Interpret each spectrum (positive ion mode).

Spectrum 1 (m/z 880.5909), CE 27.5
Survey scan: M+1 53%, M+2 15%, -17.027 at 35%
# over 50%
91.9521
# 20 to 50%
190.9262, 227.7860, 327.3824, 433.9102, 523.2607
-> Tentative composition C45H87NO13P+. This scan alone may not settle the call. Much of the strong signal is not assigned to this ion. Retention time: 9.9 min.

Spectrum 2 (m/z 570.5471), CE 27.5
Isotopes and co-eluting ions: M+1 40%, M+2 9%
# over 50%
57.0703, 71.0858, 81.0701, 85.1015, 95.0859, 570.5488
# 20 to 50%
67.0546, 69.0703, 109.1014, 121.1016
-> Formula candidates: C35H72NO4+ (96% of fragment height). Assuming C35H72NO4+: main product ions: 121.1016 C9H13+, 109.1014 C8H13+, 95.0859 C7H11+, 85.1015 C6H13+, 81.0701 C6H9+, 71.0858 C5H11+, 69.0703 C5H9+, 67.0546 C5H7+, 57.0703 C4H9+. Retention time: 9.9 min.

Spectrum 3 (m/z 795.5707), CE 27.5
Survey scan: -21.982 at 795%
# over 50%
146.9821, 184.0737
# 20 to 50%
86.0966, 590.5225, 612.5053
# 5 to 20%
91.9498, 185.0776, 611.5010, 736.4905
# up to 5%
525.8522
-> Tentative composition C45H81NO8P+. What was isolated is the M+1 isotope of that ion. (p = 0.74). Retention time: 9.9 min.

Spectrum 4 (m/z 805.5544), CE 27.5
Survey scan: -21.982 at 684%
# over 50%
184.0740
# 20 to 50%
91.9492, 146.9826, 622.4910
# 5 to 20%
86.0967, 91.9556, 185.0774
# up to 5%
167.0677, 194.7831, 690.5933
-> Likely the lipid PC 38:7 (C46H78NO8P, [M+H]+). What was isolated is the M+1 isotope of that ion. (p = 0.82). Retention time: 9.9 min.

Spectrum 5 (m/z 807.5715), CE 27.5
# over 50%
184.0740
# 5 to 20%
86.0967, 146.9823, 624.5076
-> Tentative composition C44H82NNaO8P+. What was isolated is the M+1 isotope of that ion. (p = 0.79) The spectrum may be mixed. Retention time: 10.0 min.

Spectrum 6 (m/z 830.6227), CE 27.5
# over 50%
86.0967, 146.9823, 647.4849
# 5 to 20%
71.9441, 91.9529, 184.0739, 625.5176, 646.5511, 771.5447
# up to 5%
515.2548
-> Likely the lipid SM 42:5;O2 (C47H87N2O6P, [M+Na]+). What was isolated is the M+1 isotope of that ion. (p = 0.89) The spectrum may be mixed. Retention time: 10.0 min.

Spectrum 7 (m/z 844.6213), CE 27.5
# over 50%
184.0738 [C5H15NO4P+]
# 5 to 20%
86.0966 [C5H12N+], 146.9823, 593.5306, 661.5190
# up to 5%
91.9486, 91.9545, 104.1067, 717.5181, 776.6027
-> Likely formula C50H86NO7P ([M+H]+, ion C50H87NO7P+). Class: Glycerophospholipids. This scan alone may not settle the call. (p = 0.85) The spectrum may be mixed. Retention time: 10.0 min.

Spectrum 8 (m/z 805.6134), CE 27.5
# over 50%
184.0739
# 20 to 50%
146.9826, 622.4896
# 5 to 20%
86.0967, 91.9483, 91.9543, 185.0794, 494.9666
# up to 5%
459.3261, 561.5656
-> A weak lead: PC O-36:2;O2, C44H86NO9P, [M+H]+. What was isolated is the M+1 isotope of that ion. (p = 0.62) The spectrum may be mixed. Retention time: 10.0 min.

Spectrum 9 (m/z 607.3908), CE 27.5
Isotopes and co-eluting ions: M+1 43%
# over 50%
495.2673 [C30H40O4P+]
# 20 to 50%
439.2043 [C26H32O4P+], 551.3303 [C34H48O4P+ loss of C4H8]
# 5 to 20%
383.1412 [C22H24O4P+]
# up to 5%
55.0294, 57.0703, 91.9501, 327.0784
-> Likely formula C38H55O4P ([M+H]+, ion C38H56O4P+). Class: Organic phosphoric acids and derivatives. (p = 0.88). Retention time: 10.0 min.
Chance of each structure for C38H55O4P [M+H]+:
- CC(C)(C)c1ccc(OP(=O)(Oc2ccc(C(C)(C)C)cc2C(C)(C)C)Oc2ccc(C(C)(C)C)cc2C(C)(C)C)cc1 (in silico), p=0.16
- (2-tert-butylphenyl) bis(2,4-ditert-butylphenyl) phosphate, CC(C)(C)c1ccc(OP(=O)(Oc2ccccc2C(C)(C)C)Oc2ccc(C(C)(C)C)cc2C(C)(C)C)c(C(C)(C)C)c1, p=0.04
- none of these, p=0.80

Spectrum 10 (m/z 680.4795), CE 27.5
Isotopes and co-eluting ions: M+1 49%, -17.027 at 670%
# over 50%
91.9526, 495.2658 [C30H40O4P+], 551.3279 [C34H48O4P+], 607.3940 [C38H56O4P+ loss of C4H11N]
# 20 to 50%
115.0749, 439.2106
-> Tentatively Tris(2,4-di-tert-butylphenyl)phosphate, CC(C)(C)c1ccc(OP(=O)(Oc2ccc(C(C)(C)C)cc2C(C)(C)C)Oc2ccc(C(C)(C)C)cc2C(C)(C)C)c(C(C)(C)C)c1 or a related isomer (C42H63O4P, [M+NH4]+). Class: Organic phosphoric acids and derivatives. (p = 0.68). Retention time: 10.0 min.
Chance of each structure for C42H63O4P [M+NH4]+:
- Tris(2,4-di-tert-butylphenyl)phosphate, CC(C)(C)c1ccc(OP(=O)(Oc2ccc(C(C)(C)C)cc2C(C)(C)C)Oc2ccc(C(C)(C)C)cc2C(C)(C)C)c(C(C)(C)C)c1, p=0.46
- tris(3,5-ditert-butylphenyl) phosphate, CC(C)(C)c1cc(OP(=O)(Oc2cc(C(C)(C)C)cc(C(C)(C)C)c2)Oc2cc(C(C)(C)C)cc(C(C)(C)C)c2)cc(C(C)(C)C)c1, p=0.07
- tris(3,4-ditert-butylphenyl) phosphate, CC(C)(C)c1ccc(OP(=O)(Oc2ccc(C(C)(C)C)c(C(C)(C)C)c2)Oc2ccc(C(C)(C)C)c(C(C)(C)C)c2)cc1C(C)(C)C, p=0.04
- tris(2,5-ditert-butylphenyl) phosphate, CC(C)(C)c1ccc(C(C)(C)C)c(OP(=O)(Oc2cc(C(C)(C)C)ccc2C(C)(C)C)Oc2cc(C(C)(C)C)ccc2C(C)(C)C)c1, p=0.04
- none of these, p=0.39

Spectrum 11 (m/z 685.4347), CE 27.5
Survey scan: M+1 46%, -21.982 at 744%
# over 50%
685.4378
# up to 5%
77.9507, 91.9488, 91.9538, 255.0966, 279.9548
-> Tentative composition C42H63NaO4P+. Another ion of the same compound would help confirm this. Retention time: 10.0 min.

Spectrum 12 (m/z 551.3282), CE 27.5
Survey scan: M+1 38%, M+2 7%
# over 50%
439.2045 [C26H32O4P+], 495.2670 [C30H40O4P+ loss of C4H8]
# 20 to 50%
383.1413 [C22H24O4P+]
# 5 to 20%
57.0704 [C4H9+], 91.9517, 327.0779 [C18H16O4P+], 495.1976
# up to 5%
55.0291, 92.0506, 168.8097
-> [M+H]+ of C34H47O4P; best candidate, uncertain: bis(2,4-ditert-butylphenyl) phenyl phosphate, CC(C)(C)c1ccc(OP(=O)(Oc2ccccc2)Oc2ccc(C(C)(C)C)cc2C(C)(C)C)c(C(C)(C)C)c1. (p = 0.54). Retention time: 10.0 min.
Chance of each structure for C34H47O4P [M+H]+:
- bis(2,4-ditert-butylphenyl) phenyl phosphate, CC(C)(C)c1ccc(OP(=O)(Oc2ccccc2)Oc2ccc(C(C)(C)C)cc2C(C)(C)C)c(C(C)(C)C)c1, p=0.54
- none of these, p=0.46

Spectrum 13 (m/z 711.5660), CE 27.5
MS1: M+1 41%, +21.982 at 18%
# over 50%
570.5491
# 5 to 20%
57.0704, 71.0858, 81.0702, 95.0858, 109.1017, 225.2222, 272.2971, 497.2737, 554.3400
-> Precursor loses C2H8NO4P to 570.5491. Fragments with one fitting formula: 109.1017 C8H13+, 95.0858 C7H11+, 81.0702 C6H9+, 71.0858 C5H11+, 57.0704 C4H9+. Retention time: 10.0 min.

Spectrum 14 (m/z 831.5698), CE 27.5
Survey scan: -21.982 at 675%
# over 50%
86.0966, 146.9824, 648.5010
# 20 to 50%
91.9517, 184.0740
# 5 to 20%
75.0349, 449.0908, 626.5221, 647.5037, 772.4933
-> Likely the lipid PC 38:5 (C46H82NO8P, [M+Na]+). What was isolated is the M+1 isotope of that ion. (p = 0.84). Retention time: 10.0 min.

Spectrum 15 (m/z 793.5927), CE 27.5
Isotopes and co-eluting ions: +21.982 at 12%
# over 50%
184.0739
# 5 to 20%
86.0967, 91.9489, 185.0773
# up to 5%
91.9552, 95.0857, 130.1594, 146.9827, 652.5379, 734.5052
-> Likely the lipid PC O-38:6 (C46H82NO7P, [M+H]+). What was isolated is the M+1 isotope of that ion. (p = 0.78). Retention time: 10.0 min.

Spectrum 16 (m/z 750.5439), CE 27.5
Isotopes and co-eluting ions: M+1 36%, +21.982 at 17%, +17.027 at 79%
# over 50%
57.0704 [C4H9+], 71.0858 [C5H11+], 85.1014 [C6H13+]
# 20 to 50%
57.0339 [C3H5O+]
# 5 to 20%
88.0762 [C4H10NO+], 91.9488, 99.1171 [C7H15+], 184.0739 [C5H15NO4P+], 495.2658, 609.5266 [C41H69O3+]
-> Composition C43H77NO7P+; not identified further. This scan alone may not settle the call. (p = 0.90). Retention time: 10.0 min.

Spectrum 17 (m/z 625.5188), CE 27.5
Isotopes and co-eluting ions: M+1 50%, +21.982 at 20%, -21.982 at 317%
# over 50%
57.0704 [C4H9+], 71.0859 [C5H11+], 91.9489, 91.9551, 93.0700 [C7H9+], 95.0858 [C7H11+]
# 20 to 50%
85.1017 [C6H13+], 105.0706 [C8H9+], 119.0861 [C9H11+], 611.8049
-> Composition C41H69O4+; not identified further. This scan alone may not settle the call. (p = 0.97). Retention time: 10.1 min.

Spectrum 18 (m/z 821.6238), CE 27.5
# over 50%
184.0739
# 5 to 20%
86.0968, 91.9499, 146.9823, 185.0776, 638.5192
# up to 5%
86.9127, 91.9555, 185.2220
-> Likely the lipid PC O-40:6 (C48H86NO7P, [M+H]+). What was isolated is the M+1 isotope of that ion. (p = 0.76). Retention time: 10.1 min.

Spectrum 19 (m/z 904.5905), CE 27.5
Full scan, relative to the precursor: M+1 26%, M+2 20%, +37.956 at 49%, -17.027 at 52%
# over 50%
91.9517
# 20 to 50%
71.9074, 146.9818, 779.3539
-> Tentative composition C47H87NO13P+. Another ion of the same compound would help confirm this. Much of the strong signal is not assigned to this ion. Retention time: 10.1 min.

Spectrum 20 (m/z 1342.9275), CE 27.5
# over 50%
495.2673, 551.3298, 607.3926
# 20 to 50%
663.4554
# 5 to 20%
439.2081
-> Composition C84H130NO8P2+; not identified further. Another ion of the same compound would help confirm this. Much of the strong signal is not assigned to this ion. Retention time: 10.1 min.

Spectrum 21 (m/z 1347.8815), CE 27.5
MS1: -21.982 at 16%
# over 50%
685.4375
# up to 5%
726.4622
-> Composition C84H126NaO8P2+; not identified further. Another ion of the same compound would help confirm this. Much of the strong signal is not assigned to this ion. Retention time: 10.1 min.

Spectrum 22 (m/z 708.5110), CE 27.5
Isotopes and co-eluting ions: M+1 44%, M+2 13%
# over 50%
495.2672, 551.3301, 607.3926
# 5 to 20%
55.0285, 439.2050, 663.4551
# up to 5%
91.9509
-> Precursor loses C2H7N to 663.4551. Fragments with one fitting formula: 55.0285 C2H3N2+. Retention time: 10.1 min.

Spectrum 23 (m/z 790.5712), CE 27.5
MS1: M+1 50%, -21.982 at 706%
# over 50%
86.0967 [C5H12N+], 146.9822 [C2H5NaO4P+], 607.5081, 731.5004 [C41H73NaO7P+ loss of C3H9N]
# 20 to 50%
57.0340 [C3H5O+], 57.0704 [C4H9+], 71.0858 [C5H11+], 85.1014 [C6H13+]
# 5 to 20%
99.1171 [C7H15+], 585.5248
-> Likely formula C44H82NO7P ([M+Na]+, ion C44H82NNaO7P+). Class: Glycerophospholipids. (p = 0.77). Retention time: 10.1 min.

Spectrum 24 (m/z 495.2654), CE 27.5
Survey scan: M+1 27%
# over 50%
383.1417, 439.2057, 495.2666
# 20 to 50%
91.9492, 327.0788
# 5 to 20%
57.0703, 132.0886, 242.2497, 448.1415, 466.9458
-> Precursor loses C4H8 to 439.2057. Fragments with one fitting formula: 57.0703 C4H9+. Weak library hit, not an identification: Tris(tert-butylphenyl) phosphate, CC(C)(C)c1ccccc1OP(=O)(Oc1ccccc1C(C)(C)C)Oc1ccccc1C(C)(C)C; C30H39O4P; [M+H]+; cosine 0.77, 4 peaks. Retention time: 10.1 min.

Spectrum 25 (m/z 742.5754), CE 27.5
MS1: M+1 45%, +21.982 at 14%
# over 50%
184.0740 [C5H15NO4P+]
# up to 5%
86.0966
-> Likely formula C42H80NO7P ([M+H]+, ion C42H81NO7P+). (p = 0.88). Retention time: 10.1 min.

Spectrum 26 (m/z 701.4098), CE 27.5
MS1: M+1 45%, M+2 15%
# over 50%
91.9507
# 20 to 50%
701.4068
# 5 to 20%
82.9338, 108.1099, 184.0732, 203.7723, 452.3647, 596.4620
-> Tentative composition C42H63KO4P+. Another ion of the same compound would help confirm this. Much of the strong signal is not assigned to this ion. Retention time: 10.1 min.

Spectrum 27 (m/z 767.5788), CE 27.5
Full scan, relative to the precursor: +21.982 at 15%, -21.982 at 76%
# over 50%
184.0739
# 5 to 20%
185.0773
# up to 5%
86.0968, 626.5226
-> Composition C44H81NO7P+; not identified further. What was isolated is the M+1 isotope of that ion. (p = 0.97). Retention time: 10.1 min.

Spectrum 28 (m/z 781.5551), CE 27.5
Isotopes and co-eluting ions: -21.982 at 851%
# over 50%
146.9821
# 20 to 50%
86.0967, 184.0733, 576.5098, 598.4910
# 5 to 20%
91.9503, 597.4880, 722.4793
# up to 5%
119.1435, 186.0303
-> Likely the lipid PC 34:2 (C42H80NO8P, [M+Na]+). What was isolated is the M+1 isotope of that ion. (p = 0.88). Retention time: 10.2 min.

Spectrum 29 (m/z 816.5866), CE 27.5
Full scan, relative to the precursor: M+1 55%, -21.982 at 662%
# over 50%
86.0967 [C5H12N+], 146.9822 [C2H5NaO4P+], 633.5239, 757.5159 [C43H75NaO7P+ loss of C3H9N]
# 20 to 50%
69.0702 [C5H9+], 83.0857 [C6H11+], 97.1014 [C7H13+], 611.5417
# 5 to 20%
57.0704 [C4H9+], 111.1171 [C8H15+]
-> Likely the lipid PC O-38:5 (C46H84NO7P, [M+Na]+). Another ion of the same compound would help confirm this. (p = 0.90). Retention time: 10.2 min.

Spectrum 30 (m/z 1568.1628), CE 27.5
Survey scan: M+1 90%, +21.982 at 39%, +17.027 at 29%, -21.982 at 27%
# over 50%
184.0739 [C5H15NO4P+]
# up to 5%
124.9999, 146.9821, 185.0769, 784.5861
-> Likely the lipid PC O-36:4;O (C44H82NO8P, [2M+H]+). Another ion of the same compound would help confirm this. (p = 0.76). Retention time: 10.2 min.

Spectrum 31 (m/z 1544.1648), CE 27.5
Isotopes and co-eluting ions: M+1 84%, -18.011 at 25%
# over 50%
184.0739 [C5H15NO4P+]
# up to 5%
146.9820, 185.0777, 262.9888, 694.8652, 772.5854, 785.5828, 1270.9135, 1449.8157
-> Tentative composition C86H165N2O16P2+. Retention time: 10.2 min.

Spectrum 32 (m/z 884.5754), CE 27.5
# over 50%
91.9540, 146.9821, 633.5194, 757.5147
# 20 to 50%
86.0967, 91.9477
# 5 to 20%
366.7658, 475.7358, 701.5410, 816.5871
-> Fragments with one fitting formula: 86.0967 C5H12N+. Retention time: 10.2 min.

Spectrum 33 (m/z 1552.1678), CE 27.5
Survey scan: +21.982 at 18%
# over 50%
184.0739 [C5H15NO4P+]
# up to 5%
623.5097
-> Tentatively CCCCCCCCCCCCCC(=O)NC(COCCC(CCCCCCC)OC(=O)CCCCCCCCCCC)COP(=O)(O)OCCNC(=O)NCCOP(=O)(O)OCC(COCCC(CCCCCCC)OC(=O)CCCCCCCCCCC)NC(=O)CCCCCCCCCCCCC or a related isomer (C83H164N4O17P2, [M+H]+). This scan alone may not settle the call. (p = 0.54). Retention time: 10.2 min.
Chance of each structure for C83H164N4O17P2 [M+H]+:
- CCCCCCCCCCCCCC(=O)NC(COCCC(CCCCCCC)OC(=O)CCCCCCCCCCC)COP(=O)(O)OCCNC(=O)NCCOP(=O)(O)OCC(COCCC(CCCCCCC)OC(=O)CCCCCCCCCCC)NC(=O)CCCCCCCCCCCCC, p=0.54
- none of these, p=0.46

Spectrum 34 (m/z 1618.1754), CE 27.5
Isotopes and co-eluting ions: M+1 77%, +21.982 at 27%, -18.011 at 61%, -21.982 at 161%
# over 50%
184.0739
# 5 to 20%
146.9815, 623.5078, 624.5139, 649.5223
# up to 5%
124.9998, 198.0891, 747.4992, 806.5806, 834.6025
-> Tentative composition C90H168N2NaO16P2+. Retention time: 10.2 min.

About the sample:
Acquired on: Thermo Q Exactive Orbitrap
Run type: pooled QC
Sample: material: Blood (plasma); chromatography: Reversed phase; Thermo Acclaim C30 (150 x 2.1mm,3um)
Data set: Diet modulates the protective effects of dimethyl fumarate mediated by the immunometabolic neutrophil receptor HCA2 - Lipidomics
